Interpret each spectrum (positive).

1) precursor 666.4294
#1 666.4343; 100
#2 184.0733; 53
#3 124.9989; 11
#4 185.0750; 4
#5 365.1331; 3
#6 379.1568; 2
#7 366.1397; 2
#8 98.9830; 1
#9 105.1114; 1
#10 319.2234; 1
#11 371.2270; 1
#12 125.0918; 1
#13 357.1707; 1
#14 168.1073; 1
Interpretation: Likely the lipid PC 25:1;O2 (C33H64NO10P, [M+H]+). tR 6.4 min.
Peak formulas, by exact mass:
- 124.9989 C2H6O4P+
- 666.4343 C33H65NO10P+ (precursor)

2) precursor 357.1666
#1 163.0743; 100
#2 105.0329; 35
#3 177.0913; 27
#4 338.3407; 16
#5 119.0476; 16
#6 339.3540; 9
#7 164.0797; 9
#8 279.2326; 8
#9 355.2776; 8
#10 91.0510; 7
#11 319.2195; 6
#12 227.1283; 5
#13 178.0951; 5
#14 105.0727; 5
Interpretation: Likely formula C21H24O5 ([M+H]+, ion C21H25O5+). A better scan would help confirm this. tR 6.4 min.
Peak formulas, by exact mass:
- 105.0329 C7H5O+
- 119.0476 C8H7O+
- 163.0743 C10H11O2+
- 177.0913 C11H13O2+
- 227.1283 C12H19O4+

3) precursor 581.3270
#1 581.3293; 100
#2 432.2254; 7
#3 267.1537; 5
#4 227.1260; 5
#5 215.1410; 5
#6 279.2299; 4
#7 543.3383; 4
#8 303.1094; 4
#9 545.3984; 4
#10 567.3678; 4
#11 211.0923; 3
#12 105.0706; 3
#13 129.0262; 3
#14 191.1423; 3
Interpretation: Ion formula probably C29H50NaO10+. tR 6.3 min.
Peak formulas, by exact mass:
- 105.0706 C8H9+
- 191.1423 C13H19O+
- 211.0923 C9H16NaO4+
- 267.1537 C13H24NaO4+
- 581.3293 C29H50NaO10+ (precursor)

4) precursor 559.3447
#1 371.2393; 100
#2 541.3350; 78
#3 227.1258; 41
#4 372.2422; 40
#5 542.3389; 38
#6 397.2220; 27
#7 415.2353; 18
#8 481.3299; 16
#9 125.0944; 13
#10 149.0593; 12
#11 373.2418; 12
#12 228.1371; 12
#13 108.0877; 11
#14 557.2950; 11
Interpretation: Ion formula probably C29H51O10+. tR 6.3 min.
Peak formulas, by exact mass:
- 125.0944 C8H13O+
- 149.0593 C9H9O2+
- 227.1258 C12H19O4+
- 371.2393 C20H35O6+
- 397.2220 C21H33O7+
- 415.2353 C21H35O8+
- 541.3350 C29H49O9+ (H2O lost)

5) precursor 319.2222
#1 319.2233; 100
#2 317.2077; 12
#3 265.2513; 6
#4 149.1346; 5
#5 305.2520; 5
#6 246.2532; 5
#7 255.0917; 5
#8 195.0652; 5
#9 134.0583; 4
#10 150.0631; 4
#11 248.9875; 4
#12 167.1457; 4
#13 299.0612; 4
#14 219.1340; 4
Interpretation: Ion formula probably C18H32NaO3+. This ion alone may not settle the call. tR 6.3 min.

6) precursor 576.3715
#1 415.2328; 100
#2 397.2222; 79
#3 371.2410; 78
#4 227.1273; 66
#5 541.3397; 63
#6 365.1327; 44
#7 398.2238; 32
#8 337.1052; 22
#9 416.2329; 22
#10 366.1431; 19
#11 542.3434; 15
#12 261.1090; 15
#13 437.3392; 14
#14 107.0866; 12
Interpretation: Ion formula probably C29H54NO10+. A better scan would help confirm this. tR 6.3 min.
Peak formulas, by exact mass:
- 107.0866 C8H11+
- 227.1273 C12H19O4+
- 261.1090 C15H17O4+
- 371.2410 C20H35O6+
- 415.2328 C21H35O8+
- 541.3397 C29H49O9+ (H2O + NH3 lost)

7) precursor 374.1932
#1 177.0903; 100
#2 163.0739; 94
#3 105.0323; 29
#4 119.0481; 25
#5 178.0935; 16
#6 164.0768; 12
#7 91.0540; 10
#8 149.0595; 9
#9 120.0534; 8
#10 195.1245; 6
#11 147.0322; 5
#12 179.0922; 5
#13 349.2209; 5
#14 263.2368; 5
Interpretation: Ion formula probably C21H28NO5+. tR 6.4 min.
Peak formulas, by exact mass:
- 91.0540 C7H7+
- 105.0323 C7H5O+
- 119.0481 C8H7O+
- 149.0595 C9H9O2+
- 163.0739 C10H11O2+
- 177.0903 C11H13O2+
Possible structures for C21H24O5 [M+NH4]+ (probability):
- 3-(3-benzoyloxypropoxy)propyl 4-methylbenzoate, Cc1ccc(C(=O)OCCCOCCCOC(=O)c2ccccc2)cc1, p=0.21
- something else, p=0.79

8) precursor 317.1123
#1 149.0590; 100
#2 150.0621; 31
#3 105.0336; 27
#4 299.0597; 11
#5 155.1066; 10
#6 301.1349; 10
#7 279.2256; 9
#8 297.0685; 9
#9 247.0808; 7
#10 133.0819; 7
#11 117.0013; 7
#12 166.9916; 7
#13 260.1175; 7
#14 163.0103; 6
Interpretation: Ion formula probably C15H22ClO5+. A better scan would help confirm this. tR 6.3 min.
Peak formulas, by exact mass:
- 105.0336 C7H5O+
- 149.0590 C9H9O2+
- 155.1066 C9H15O2+
Possible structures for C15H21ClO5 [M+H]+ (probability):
- 2-[2-[2-(2-chloroethoxy)ethoxy]ethoxy]ethyl benzoate, O=C(OCCOCCOCCOCCCl)c1ccccc1 (in silico), p=0.11
- something else, p=0.89

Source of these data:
Organism or sample type: Homo sapiens
Acquired on: maXis
Preparation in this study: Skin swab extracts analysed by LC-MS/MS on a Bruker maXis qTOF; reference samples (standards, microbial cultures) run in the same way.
Material: skin swab
Dataset: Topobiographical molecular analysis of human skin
